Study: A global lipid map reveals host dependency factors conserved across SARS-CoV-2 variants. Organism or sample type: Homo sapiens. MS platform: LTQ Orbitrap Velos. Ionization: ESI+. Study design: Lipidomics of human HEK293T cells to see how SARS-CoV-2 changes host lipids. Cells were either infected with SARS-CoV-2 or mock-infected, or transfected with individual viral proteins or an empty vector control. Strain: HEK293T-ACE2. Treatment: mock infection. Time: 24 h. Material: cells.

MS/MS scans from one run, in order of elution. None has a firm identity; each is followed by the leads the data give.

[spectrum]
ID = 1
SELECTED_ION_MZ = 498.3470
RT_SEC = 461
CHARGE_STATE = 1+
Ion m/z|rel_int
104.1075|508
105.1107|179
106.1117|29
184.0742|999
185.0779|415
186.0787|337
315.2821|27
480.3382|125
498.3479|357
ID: Ion formula probably C24H51NO7P+. The selected precursor is its M+2 isotope peak. (p = 0.78)

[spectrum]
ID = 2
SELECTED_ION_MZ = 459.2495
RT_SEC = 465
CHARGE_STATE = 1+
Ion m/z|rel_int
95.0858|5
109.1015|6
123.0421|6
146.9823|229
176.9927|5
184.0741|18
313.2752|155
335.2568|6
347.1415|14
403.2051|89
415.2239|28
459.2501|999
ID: [M+Na]+ of C21H41O7P; a weak lead is C=COP(=O)(O)OCC(O)COC(=O)CCCCCCCCCCCCCCC or something close to it. Likely class: Glycerophospholipids. (p = 0.50).
Annotated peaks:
- 459.2501 = precursor
- 415.2239 = C19H37NaO6P+ (loss of C2H4O)
- 313.2752 = C19H37O3+
- 146.9823 = C2H5NaO4P+
Structure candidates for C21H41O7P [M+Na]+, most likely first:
- C=COP(=O)(O)OCC(O)COC(=O)CCCCCCCCCCCCCCC (25%)
- CCCCCCCCCCCCCCCC(=O)OCC(O)COP1(=O)OCCO1 (in silico) (10%)
- other (65%)

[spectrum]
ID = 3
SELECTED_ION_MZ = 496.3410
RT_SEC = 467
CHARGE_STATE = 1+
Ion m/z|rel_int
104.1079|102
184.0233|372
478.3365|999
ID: The ion is C24H51NO7P+.

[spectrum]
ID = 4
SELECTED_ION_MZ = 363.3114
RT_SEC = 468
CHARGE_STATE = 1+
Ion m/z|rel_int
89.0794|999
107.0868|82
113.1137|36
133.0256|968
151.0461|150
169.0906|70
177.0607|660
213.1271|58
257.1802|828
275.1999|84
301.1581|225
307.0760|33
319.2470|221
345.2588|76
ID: The ion is C20H43O5+. A better scan would help confirm this. Some main peaks are unassigned, so the spectrum may be mixed.

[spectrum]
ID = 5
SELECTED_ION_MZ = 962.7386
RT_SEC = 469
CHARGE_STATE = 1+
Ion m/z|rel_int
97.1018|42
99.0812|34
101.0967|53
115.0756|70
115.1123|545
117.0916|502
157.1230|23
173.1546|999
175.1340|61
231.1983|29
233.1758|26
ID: Ion formula probably C49H104NO16+. (p = 0.50).
Annotated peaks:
- 175.1340 = C9H19O3+
- 173.1546 = C10H21O2+
- 117.0916 = C6H13O2+
- 115.1123 = C7H15O+
- 115.0756 = C6H11O2+
- 101.0967 = C6H13O+
- 97.1018 = C7H13+
Structure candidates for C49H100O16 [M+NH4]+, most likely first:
- CCCCOCC(C)OCC(C)OCC(C)OCC(C)OCC(C)OCC(C)OCC(C)OCC(C)OCC(C)OCC(C)OCC(C)OCC(C)OCC(C)OCC(C)OCC(C)O (in silico) (13%)
- other (87%)

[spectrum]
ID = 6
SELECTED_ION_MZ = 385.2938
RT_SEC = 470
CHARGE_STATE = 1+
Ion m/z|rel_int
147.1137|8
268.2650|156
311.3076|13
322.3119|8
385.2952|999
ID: The ion is C20H42NaO5+. Another ion of the same compound would help confirm this.

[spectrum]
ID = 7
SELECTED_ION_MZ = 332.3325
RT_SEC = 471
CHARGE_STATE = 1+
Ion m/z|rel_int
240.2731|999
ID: [M]+ of C23H42N; a weak lead is Benzyl-dimethyl-tetradecylammonium, CCCCCCCCCCCCCC[N+](C)(C)Cc1ccccc1 or something close to it. Some main peaks are unassigned, so the spectrum may be mixed.

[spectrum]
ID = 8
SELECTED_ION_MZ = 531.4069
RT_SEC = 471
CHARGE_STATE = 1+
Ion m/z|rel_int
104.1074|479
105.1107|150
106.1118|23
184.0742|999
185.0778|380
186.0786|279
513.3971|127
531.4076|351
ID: Neutral losses: H2O to 513.3971. Fragments with one fitting formula: 104.1074 C5H14NO+. No formula scored well. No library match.

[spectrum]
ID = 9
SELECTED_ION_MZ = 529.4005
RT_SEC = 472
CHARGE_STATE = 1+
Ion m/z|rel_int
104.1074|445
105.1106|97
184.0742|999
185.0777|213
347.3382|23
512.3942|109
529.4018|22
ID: Fragments with one fitting formula: 104.1074 C5H14NO+. Candidate ion formulas, none certain: C25H58N2O7P+ 0.13. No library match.

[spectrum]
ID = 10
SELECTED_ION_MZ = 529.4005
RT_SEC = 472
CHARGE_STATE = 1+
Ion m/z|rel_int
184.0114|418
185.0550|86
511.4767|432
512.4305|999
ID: The ion is C32H53N2O4+. A better scan would help confirm this. Some main peaks are unassigned, so the spectrum may be mixed.

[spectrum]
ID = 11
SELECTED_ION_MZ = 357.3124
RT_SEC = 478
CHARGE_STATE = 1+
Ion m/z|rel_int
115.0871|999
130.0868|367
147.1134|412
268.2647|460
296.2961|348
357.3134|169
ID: C20H41N2O3+; most likely C20H40N2O3 as [M+H]+. No structure assigned. Likely class: Carboxylic acids and derivatives. (p = 0.98).
Annotated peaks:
- 357.3134 = precursor
- 296.2961 = C19H38NO+ (loss of CH3NO2)
- 268.2647 = C17H34NO+ (loss of C3H7NO2)
- 147.1134 = C6H15N2O2+
- 130.0868 = C6H12NO2+
- 115.0871 = C5H11N2O+
Structure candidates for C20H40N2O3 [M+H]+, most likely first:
- N6-myristoyl lysine, CCCCCCCCCCCCCC(=O)NCCCCC(N)C(=O)O (24%)
- 2,5-diaminopentanoic acid pentadecanoic acid, CCCCCCCCCCCCCCC(=O)NC(CCCN)C(=O)O (13%)
- Lys-C14:0, CCCCCCCCCCCCCC(=O)NC(CCCCN)C(=O)O (13%)
- other (50%)

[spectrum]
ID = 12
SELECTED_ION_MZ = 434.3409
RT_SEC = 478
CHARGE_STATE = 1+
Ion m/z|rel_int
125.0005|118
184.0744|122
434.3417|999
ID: C23H49NO4P+; most likely C23H48NO4P as [M+H]+. No structure assigned. Likely class: Organonitrogen compounds. (p = 0.83).
Annotated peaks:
- 434.3417 = precursor
- 184.0744 = C5H15NO4P+
- 125.0005 = C2H6O4P+
Structure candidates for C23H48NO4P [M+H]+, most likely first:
- oleylphosphocholine, CCCCCCCCC=CCCCCCCCCOP(=O)([O-])OCC[N+](C)(C)C (30%)
- other (70%)

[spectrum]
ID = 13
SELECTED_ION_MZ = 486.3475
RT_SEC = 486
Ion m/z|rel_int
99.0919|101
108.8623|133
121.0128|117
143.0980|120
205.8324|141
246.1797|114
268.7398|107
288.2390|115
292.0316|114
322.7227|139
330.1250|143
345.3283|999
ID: Neutral losses: C2H8NO4P to 345.3283. Fragments with one fitting formula: 99.0919 C5H11N2+. No formula scored well. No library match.

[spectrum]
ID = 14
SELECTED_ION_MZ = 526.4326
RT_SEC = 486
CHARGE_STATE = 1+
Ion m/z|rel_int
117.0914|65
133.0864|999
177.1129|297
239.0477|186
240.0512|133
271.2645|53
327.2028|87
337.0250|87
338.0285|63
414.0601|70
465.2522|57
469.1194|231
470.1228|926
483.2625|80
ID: C27H60NO8+; most likely C27H56O8 as [M+NH4]+. No structure assigned.

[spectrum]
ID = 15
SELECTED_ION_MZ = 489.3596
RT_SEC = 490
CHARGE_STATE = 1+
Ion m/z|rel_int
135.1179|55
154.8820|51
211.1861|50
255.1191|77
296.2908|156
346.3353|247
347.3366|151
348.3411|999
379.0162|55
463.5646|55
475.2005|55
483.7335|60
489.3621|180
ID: The ion is C30H49O5+. A better scan would help confirm this. (p = 0.90).
Annotated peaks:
- 489.3621 = precursor
- 135.1179 = C10H15+
Structure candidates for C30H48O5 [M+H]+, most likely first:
- bayogenin, CC1(C)CCC2(C(=O)O)CCC3(C)C(=CCC4C5(C)CC(O)C(O)C(C)(CO)C5CCC43C)C2C1 (11%)
- other (89%)

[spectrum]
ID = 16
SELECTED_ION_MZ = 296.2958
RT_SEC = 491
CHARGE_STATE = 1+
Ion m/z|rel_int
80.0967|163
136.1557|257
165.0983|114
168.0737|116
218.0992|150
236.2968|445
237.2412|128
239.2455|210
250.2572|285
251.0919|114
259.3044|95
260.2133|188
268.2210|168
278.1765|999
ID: Ion formula probably C19H38NO+. A better scan would help confirm this. Some main peaks are unassigned, so the spectrum may be mixed.

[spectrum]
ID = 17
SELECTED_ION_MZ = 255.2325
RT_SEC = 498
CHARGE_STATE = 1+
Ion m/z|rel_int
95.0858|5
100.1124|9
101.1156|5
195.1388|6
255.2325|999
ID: Ion formula probably C16H31O2+. A better scan would help confirm this.

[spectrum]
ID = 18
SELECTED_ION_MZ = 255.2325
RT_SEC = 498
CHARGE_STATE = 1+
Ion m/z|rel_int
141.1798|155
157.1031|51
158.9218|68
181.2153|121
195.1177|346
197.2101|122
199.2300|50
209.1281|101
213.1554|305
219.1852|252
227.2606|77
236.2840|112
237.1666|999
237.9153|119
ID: Ion formula probably C16H31O2+. Some main peaks are unassigned, so the spectrum may be mixed.

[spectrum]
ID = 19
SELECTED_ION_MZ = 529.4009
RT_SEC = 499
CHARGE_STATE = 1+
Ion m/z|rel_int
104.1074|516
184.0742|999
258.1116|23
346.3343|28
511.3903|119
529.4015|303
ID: Neutral losses: H2O to 511.3903. Candidate ion formulas, none certain: C32H53N2O4+ 0.81; C25H58N2O7P+ 0.17. The first would be C32H52N2O4 as [M+H]+. Under C32H53N2O4+: main product ions: 511.3903 C32H51N2O3+, 104.1074 C5H14NO+. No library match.

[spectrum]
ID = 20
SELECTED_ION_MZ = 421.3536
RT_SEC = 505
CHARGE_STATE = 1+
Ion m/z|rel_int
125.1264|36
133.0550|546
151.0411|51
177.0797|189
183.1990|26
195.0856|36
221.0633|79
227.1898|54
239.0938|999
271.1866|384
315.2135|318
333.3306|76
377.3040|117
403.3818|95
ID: The ion is C23H49O6+. A better scan would help confirm this. Some main peaks are unassigned, so the spectrum may be mixed.

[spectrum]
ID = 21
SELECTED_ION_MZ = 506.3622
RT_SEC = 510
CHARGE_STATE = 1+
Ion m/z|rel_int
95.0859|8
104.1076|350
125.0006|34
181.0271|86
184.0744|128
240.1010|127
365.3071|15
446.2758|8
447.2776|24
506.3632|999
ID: C26H53NO6P+; most likely C26H52NO6P as [M+H]+. No structure assigned. Likely class: Glycerophospholipids. (p = 0.98).
Annotated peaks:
- 506.3632 = precursor
- 365.3071 = C23H41O3+
- 240.1010 = C8H19NO5P+
- 184.0744 = C5H15NO4P+
- 181.0271 = C5H10O5P+
- 125.0006 = C2H6O4P+
- 104.1076 = C5H14NO+

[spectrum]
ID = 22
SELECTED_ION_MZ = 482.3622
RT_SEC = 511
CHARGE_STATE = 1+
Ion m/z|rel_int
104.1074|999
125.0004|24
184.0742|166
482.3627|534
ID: Probably LPC O-16:0, C24H52NO6P, as [M+H]+. (p = 0.84).
Annotated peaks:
- 482.3627 = precursor
- 184.0742 = C5H15NO4P+
- 104.1074 = C5H14NO+

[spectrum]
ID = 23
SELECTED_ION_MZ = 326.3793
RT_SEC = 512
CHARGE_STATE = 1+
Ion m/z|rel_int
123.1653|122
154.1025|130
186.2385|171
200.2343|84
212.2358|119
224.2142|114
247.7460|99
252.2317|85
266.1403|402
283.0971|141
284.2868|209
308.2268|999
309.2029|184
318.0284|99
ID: Ion formula probably C22H48N+. A better scan would help confirm this. Some main peaks are unassigned, so the spectrum may be mixed.

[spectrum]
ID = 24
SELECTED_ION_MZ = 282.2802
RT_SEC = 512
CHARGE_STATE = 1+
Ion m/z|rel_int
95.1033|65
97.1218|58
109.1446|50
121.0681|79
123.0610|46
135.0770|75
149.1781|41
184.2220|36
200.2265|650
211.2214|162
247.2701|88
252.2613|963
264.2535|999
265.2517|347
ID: Ion formula probably C18H36NO+. Some main peaks are unassigned, so the spectrum may be mixed.

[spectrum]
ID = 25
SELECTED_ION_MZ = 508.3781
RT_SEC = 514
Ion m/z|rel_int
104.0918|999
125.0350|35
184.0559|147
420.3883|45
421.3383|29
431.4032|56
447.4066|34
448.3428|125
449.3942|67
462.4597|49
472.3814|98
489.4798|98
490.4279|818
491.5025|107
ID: Ion formula probably C26H55NO6P+. A better scan would help confirm this.

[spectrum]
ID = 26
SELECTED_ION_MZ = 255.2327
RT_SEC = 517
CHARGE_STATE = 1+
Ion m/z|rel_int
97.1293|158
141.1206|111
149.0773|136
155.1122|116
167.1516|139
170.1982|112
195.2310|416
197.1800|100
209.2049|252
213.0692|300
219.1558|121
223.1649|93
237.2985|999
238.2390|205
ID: The ion is C16H31O2+. A better scan would help confirm this. Some main peaks are unassigned, so the spectrum may be mixed.

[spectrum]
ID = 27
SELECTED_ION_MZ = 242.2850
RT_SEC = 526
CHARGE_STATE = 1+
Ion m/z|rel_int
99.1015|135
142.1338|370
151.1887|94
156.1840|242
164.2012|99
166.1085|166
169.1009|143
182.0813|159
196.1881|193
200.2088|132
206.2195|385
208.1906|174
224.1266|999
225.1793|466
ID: Ion formula probably C16H36N+. Some main peaks are unassigned, so the spectrum may be mixed.

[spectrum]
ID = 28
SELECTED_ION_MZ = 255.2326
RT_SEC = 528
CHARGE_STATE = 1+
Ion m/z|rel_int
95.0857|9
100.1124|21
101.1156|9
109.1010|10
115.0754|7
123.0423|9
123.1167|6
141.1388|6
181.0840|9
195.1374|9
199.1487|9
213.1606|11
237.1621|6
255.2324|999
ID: The ion is C16H31O2+. A better scan would help confirm this.

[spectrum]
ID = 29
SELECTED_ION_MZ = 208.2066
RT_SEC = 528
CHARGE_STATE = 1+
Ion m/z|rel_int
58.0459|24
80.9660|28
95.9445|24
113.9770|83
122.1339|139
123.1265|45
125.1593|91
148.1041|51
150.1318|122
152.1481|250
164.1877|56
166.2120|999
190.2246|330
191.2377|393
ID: Ion formula probably C14H26N+. A better scan would help confirm this. Some main peaks are unassigned, so the spectrum may be mixed.
